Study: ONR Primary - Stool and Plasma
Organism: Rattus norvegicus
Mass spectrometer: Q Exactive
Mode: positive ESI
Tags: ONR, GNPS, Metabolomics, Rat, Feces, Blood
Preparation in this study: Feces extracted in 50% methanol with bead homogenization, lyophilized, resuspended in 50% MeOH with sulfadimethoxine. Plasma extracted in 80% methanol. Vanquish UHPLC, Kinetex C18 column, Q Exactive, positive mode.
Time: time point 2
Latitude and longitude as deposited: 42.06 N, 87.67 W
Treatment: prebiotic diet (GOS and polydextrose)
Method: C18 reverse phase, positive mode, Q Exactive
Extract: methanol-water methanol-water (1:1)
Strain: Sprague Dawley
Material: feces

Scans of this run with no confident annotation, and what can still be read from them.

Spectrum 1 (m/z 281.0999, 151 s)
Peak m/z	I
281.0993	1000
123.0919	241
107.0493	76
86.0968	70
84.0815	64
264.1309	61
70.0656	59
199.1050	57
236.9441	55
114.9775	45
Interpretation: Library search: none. Formula: undetermined. Small ions: 123.0919 C7H11N2+, 107.0493 C7H7O+, 86.0968 C5H12N+, 84.0815 C5H10N+, 70.0656 C4H8N+. Often a marker: 86.0968 (leucine or isoleucine immonium), 84.0815 (lysine or pipecolate immonium), 70.0656 (proline immonium); isomers are possible.

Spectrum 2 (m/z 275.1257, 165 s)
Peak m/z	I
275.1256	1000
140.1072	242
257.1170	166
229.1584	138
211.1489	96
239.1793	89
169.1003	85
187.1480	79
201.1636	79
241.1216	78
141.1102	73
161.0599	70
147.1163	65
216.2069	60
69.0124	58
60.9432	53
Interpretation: Composition C14H20NaO4+; not identified further. Another ion of the same compound would help confirm this.

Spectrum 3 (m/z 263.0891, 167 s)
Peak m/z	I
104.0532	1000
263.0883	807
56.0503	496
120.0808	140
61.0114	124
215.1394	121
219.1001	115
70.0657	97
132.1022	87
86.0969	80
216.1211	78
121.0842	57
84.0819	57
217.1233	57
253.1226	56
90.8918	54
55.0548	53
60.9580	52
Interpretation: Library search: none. Formula: undetermined. Mass differences fit CO2 to 219.1001. Small ions: 132.1022 C6H14NO2+, 120.0808 C8H10N+, 86.0969 C5H12N+, 70.0657 C4H8N+, 55.0548 C4H7+.
